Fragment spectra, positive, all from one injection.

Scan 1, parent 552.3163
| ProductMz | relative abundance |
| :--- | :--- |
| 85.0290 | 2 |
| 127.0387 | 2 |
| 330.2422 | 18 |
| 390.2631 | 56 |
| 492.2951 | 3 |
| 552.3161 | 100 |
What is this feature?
Ion formula probably C29H46NO9+. Estimated probability 0.51. Elutes at 4.6 min.
Annotated peaks: 330.2422 C21H32NO2+; 390.2631 C23H36NO4+; 492.2951 C27H42NO7+; 552.3161 precursor

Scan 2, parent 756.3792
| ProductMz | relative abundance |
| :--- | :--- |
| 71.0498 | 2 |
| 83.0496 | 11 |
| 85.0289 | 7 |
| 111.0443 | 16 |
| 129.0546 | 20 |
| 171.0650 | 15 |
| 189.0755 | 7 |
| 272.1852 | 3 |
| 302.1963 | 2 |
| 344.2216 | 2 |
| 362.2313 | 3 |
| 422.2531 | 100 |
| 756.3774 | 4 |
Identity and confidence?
Ion formula probably C37H58NO15+. Estimated probability 0.60. Elutes at 4.6 min.
Annotated peaks: 83.0496 C5H7O+; 85.0289 C4H5O2+; 111.0443 C6H7O2+; 129.0546 C6H9O3+; 171.0650 C8H11O4+; 189.0755 C8H13O5+; 422.2531 C23H36NO6+; 756.3774 precursor

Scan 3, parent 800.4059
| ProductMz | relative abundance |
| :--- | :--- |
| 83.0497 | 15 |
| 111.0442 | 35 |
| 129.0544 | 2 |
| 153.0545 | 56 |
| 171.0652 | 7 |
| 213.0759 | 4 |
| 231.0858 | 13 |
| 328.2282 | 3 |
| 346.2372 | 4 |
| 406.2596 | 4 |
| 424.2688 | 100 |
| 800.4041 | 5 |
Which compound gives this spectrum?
C39H62NO16+; most likely C39H61NO16 as [M+H]+. No structure assigned. Estimated probability 0.83. Elutes at 4.6 min.
Annotated peaks: 83.0497 C5H7O+; 111.0442 C6H7O2+; 153.0545 C8H9O3+; 171.0652 C8H11O4+; 231.0858 C10H15O6+; 406.2596 C23H36NO5+; 424.2688 C23H38NO6+; 800.4041 precursor

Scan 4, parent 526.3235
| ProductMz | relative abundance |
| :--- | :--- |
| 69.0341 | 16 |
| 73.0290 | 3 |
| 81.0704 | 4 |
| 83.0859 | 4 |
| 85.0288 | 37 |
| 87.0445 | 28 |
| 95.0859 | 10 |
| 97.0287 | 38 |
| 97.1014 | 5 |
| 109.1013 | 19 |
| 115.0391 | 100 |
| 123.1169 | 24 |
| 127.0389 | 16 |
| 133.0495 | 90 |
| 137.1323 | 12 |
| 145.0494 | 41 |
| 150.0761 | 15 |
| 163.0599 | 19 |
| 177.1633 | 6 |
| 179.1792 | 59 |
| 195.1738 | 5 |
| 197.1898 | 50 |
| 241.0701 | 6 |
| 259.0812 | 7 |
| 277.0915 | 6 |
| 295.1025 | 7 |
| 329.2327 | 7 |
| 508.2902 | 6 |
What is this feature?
Tentatively CC(O)CCC1C(C)CC(OC2OC(COC3OCC(O)(CO)C3O)C(O)C(O)C2O)CC1(C)C or a related isomer (C24H44O11, [M+NH4]+). Estimated probability 0.51. Elutes at 4.5 min.
Annotated peaks: 69.0341 C4H5O+; 85.0288 C4H5O2+; 87.0445 C4H7O2+; 95.0859 C7H11+; 97.0287 C5H5O2+; 97.1014 C7H13+; 109.1013 C8H13+; 115.0391 C5H7O3+; 123.1169 C9H15+; 127.0389 C6H7O3+; 133.0495 C5H9O4+; 137.1323 C10H17+; 145.0494 C6H9O4+; 150.0761 C5H12NO4+; 163.0599 C6H11O5+; 177.1633 C13H21+; 179.1792 C13H23+; 195.1738 C13H23O+; 197.1898 C13H25O+; 241.0701 C11H13O6+; 259.0812 C11H15O7+; 277.0915 C11H17O8+; 295.1025 C11H19O9+; 329.2327 C18H33O5+

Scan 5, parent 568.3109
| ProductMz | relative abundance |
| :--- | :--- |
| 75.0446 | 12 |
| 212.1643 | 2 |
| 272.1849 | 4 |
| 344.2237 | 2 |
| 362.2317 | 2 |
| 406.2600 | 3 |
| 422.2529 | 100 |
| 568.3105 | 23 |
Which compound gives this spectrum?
Ion formula probably C29H46NO10+. Estimated probability 0.85. Elutes at 4.2 min.
Annotated peaks: 75.0446 C3H7O2+; 272.1849 C14H26NO4+; 422.2529 C23H36NO6+; 568.3105 precursor

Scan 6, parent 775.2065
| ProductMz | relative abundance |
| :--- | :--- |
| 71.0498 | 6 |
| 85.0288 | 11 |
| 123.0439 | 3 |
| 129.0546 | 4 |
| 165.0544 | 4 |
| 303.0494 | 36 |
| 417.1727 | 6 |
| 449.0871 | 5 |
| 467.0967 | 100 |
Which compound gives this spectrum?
C36H39O19+; most likely C36H38O19 as [M+H]+. No structure assigned. Estimated probability 0.89. Elutes at 4.2 min.
Annotated peaks: 71.0498 C4H7O+; 85.0288 C4H5O2+; 165.0544 C9H9O3+; 303.0494 C15H11O7+; 449.0871 C24H17O9+; 467.0967 C24H19O10+

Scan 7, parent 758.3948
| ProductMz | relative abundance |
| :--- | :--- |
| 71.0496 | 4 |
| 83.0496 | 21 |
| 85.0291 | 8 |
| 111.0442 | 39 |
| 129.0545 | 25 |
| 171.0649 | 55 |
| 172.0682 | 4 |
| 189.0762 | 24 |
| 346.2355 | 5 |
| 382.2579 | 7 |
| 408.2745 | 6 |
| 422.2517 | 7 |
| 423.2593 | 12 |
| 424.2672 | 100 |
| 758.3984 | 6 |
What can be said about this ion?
Ion formula probably C37H60NO15+. Estimated probability 0.78. Elutes at 4.5 min.
Annotated peaks: 83.0496 C5H7O+; 85.0291 C4H5O2+; 111.0442 C6H7O2+; 129.0545 C6H9O3+; 171.0649 C8H11O4+; 189.0762 C8H13O5+; 382.2579 C21H36NO5+; 408.2745 C23H38NO5+; 423.2593 C20H39O9+; 758.3984 precursor

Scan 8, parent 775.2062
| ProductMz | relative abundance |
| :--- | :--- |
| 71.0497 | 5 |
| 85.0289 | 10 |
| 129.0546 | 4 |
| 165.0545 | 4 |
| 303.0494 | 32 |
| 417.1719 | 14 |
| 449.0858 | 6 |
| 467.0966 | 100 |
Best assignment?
C36H39O19+; most likely C36H38O19 as [M+H]+. No structure assigned. Estimated probability 0.89. Elutes at 4.3 min.
Annotated peaks: 71.0497 C4H7O+; 85.0289 C4H5O2+; 303.0494 C15H11O7+; 417.1719 C26H25O5+; 449.0858 C24H17O9+; 467.0966 C24H19O10+

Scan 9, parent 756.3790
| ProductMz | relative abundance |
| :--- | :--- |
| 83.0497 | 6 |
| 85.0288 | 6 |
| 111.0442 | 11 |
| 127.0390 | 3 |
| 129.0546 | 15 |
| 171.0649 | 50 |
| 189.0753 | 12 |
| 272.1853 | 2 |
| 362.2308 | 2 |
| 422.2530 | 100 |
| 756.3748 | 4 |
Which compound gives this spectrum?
Ion formula probably C37H58NO15+. Estimated probability 0.60. Elutes at 4.5 min.
Annotated peaks: 83.0497 C5H7O+; 85.0288 C4H5O2+; 111.0442 C6H7O2+; 129.0546 C6H9O3+; 171.0649 C8H11O4+; 189.0753 C8H13O5+; 422.2530 C23H36NO6+; 756.3748 precursor

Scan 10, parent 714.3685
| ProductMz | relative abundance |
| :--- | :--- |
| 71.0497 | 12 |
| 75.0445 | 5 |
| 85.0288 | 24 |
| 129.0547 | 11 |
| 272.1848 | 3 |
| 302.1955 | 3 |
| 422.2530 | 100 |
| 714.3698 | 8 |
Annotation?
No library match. Ranked ion formulas (unconfirmed): C35H56NO14+, score 0.54. Top candidate: [M+NH4]+ of C35H52O14. If C35H56NO14+: main product ions: 422.2530 C23H36NO6+, 129.0547 C6H9O3+, 85.0288 C4H5O2+, 75.0445 C3H7O2+, 71.0497 C4H7O+. Elutes at 4.3 min.

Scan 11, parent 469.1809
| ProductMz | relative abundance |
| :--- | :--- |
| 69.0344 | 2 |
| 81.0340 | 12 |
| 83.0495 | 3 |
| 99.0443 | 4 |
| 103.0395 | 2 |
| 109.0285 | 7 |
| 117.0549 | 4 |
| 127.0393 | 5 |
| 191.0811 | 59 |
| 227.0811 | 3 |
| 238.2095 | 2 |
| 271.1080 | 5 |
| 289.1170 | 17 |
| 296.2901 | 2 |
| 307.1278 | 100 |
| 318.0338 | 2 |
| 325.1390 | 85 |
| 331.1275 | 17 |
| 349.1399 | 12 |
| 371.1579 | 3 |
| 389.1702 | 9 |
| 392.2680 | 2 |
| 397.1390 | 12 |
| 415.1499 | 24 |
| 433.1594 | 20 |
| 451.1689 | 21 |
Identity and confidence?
Ion formula probably C21H29N2O10+. Estimated probability 0.85. Elutes at 4.4 min.
Annotated peaks: 81.0340 C5H5O+; 109.0285 C6H5O2+; 127.0393 C6H7O3+; 191.0811 C10H11N2O2+; 271.1080 C15H15N2O3+; 289.1170 C15H17N2O4+; 307.1278 C15H19N2O5+; 325.1390 C15H21N2O6+; 331.1275 C17H19N2O5+; 349.1399 C17H21N2O6+; 389.1702 C20H25N2O6+; 397.1390 C21H21N2O6+; 415.1499 C21H23N2O7+; 433.1594 C21H25N2O8+; 451.1689 C21H27N2O9+

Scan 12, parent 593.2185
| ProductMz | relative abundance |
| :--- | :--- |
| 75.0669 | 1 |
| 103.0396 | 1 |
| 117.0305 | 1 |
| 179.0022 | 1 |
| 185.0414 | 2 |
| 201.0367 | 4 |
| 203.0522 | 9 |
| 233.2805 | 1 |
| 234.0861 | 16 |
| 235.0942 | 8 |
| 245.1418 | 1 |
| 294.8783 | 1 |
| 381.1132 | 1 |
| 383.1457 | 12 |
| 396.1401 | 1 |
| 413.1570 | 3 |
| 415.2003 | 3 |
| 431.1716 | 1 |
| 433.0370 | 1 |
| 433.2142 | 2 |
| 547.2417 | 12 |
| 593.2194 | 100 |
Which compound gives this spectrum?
Tentatively Rourinoside, COc1cc(C(OC2OC(CO)C(O)C(O)C2O)C(CO)Oc2c(OC)cc(CCCO)cc2OC)ccc1O or a related isomer (C27H38O13, [M+Na]+). Likely class: Lignan glycosides. Estimated probability 0.52. Elutes at 4.5 min.
Possible structures for C27H38O13 [M+Na]+ (probability): Rourinoside, COc1cc(C(OC2OC(CO)C(O)C(O)C2O)C(CO)Oc2c(OC)cc(CCCO)cc2OC)ccc1O, p=0.42; not listed, p=0.58
Annotated peaks: 103.0396 C4H7O3+; 117.0305 C6H6NaO+; 185.0414 C6H10NaO5+; 201.0367 C6H10NaO6+; 203.0522 C6H12NaO6+; 234.0861 C11H15NaO4+•; 235.0942 C11H16NaO4+; 383.1457 C20H24NaO6+; 413.1570 C21H26NaO7+; 431.1716 C23H27O8+; 593.2194 precursor

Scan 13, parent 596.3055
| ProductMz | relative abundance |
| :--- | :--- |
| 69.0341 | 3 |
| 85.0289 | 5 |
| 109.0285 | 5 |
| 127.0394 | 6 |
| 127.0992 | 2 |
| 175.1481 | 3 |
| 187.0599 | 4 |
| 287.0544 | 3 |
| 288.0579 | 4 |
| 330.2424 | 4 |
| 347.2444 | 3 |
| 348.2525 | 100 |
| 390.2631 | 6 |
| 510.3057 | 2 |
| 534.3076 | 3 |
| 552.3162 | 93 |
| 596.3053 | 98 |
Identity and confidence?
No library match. Ranked ion formulas (unconfirmed): C30H46NO11+, score 0.60. If C30H46NO11+: main product ions: 552.3162 C29H46NO9+, 390.2631 C23H36NO4+, 348.2525 C21H34NO3+, 330.2424 C21H32NO2+, 127.0394 C6H7O3+, 109.0285 C6H5O2+, 85.0289 C4H5O2+. Precursor loses CO2 to 552.3162. Elutes at 4.5 min.

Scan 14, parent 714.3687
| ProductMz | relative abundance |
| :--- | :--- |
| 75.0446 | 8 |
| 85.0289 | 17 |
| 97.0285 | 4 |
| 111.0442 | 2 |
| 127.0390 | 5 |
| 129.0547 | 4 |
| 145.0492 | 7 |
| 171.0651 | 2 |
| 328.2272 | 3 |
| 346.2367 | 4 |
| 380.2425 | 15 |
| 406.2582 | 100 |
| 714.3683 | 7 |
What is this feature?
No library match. Ranked ion formulas (unconfirmed): C35H56NO14+, score 0.54. Top candidate: [M+NH4]+ of C35H52O14. If C35H56NO14+: fragments: 406.2582 C23H36NO5+, 380.2425 C21H34NO5+, 145.0492 C6H9O4+, 129.0547 C6H9O3+, 127.0390 C6H7O3+, 85.0289 C4H5O2+, 75.0446 C3H7O2+. Elutes at 4.5 min.

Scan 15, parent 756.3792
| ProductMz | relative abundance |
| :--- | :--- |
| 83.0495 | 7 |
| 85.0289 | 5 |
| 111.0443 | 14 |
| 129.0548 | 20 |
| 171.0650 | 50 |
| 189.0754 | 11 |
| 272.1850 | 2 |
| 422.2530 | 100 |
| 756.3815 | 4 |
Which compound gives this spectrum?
Ion formula probably C37H58NO15+. Estimated probability 0.60. Elutes at 4.5 min.
Annotated peaks: 83.0495 C5H7O+; 85.0289 C4H5O2+; 111.0443 C6H7O2+; 129.0548 C6H9O3+; 171.0650 C8H11O4+; 189.0754 C8H13O5+; 422.2530 C23H36NO6+; 756.3815 precursor

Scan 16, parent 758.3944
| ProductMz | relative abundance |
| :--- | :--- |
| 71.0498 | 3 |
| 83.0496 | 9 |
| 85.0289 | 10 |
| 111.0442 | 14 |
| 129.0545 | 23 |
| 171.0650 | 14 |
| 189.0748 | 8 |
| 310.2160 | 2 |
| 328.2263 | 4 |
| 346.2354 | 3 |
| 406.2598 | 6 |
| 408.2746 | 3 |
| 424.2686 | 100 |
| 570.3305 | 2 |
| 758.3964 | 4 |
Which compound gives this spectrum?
C37H60NO15+; most likely C37H59NO15 as [M+H]+. No structure assigned. Estimated probability 0.71. Elutes at 4.5 min.
Annotated peaks: 83.0496 C5H7O+; 85.0289 C4H5O2+; 111.0442 C6H7O2+; 129.0545 C6H9O3+; 171.0650 C8H11O4+; 328.2263 C21H30NO2+; 406.2598 C23H36NO5+; 424.2686 C23H38NO6+; 758.3964 precursor

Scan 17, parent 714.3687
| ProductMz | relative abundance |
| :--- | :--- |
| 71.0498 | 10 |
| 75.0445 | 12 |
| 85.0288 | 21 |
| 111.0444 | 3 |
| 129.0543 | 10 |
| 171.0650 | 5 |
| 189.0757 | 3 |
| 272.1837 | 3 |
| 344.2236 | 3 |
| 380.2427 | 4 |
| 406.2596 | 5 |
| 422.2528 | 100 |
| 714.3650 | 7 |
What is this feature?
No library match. Ranked ion formulas (unconfirmed): C35H56NO14+, score 0.52; C33H57NNaO14+, score 0.19. Top candidate: [M+NH4]+ of C35H52O14. If C35H56NO14+: assigned ions: 422.2528 C23H36NO6+, 406.2596 C23H36NO5+, 380.2427 C21H34NO5+, 171.0650 C8H11O4+, 129.0543 C6H9O3+, 85.0288 C4H5O2+, 75.0445 C3H7O2+, 71.0498 C4H7O+. Elutes at 4.3 min.

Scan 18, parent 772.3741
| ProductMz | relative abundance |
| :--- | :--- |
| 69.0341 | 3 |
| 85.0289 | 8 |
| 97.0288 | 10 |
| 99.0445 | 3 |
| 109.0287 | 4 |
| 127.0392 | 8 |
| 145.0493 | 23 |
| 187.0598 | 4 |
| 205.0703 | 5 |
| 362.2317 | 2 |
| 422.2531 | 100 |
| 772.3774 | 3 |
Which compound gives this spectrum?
Ion formula probably C37H58NO16+. Estimated probability 0.65. Elutes at 4.3 min.
Annotated peaks: 85.0289 C4H5O2+; 97.0288 C5H5O2+; 109.0287 C6H5O2+; 127.0392 C6H7O3+; 145.0493 C6H9O4+; 205.0703 C8H13O6+; 422.2531 C23H36NO6+; 772.3774 precursor

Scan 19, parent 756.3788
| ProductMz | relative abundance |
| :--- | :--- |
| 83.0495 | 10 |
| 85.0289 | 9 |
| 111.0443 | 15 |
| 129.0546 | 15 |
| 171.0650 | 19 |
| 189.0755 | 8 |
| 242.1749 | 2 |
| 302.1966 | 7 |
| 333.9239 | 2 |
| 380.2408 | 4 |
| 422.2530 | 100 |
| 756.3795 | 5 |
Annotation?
Ion formula probably C37H58NO15+. Estimated probability 0.60. Elutes at 4.6 min.
Annotated peaks: 83.0495 C5H7O+; 85.0289 C4H5O2+; 111.0443 C6H7O2+; 129.0546 C6H9O3+; 171.0650 C8H11O4+; 189.0755 C8H13O5+; 302.1966 C15H28NO5+; 422.2530 C23H36NO6+; 756.3795 precursor

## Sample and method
Organism or sample type: Tilia americana
Instrument: Orbitrap Fusion
Sample: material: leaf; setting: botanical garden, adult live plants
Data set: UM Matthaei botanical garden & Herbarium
Tags: Plant peptides
Repository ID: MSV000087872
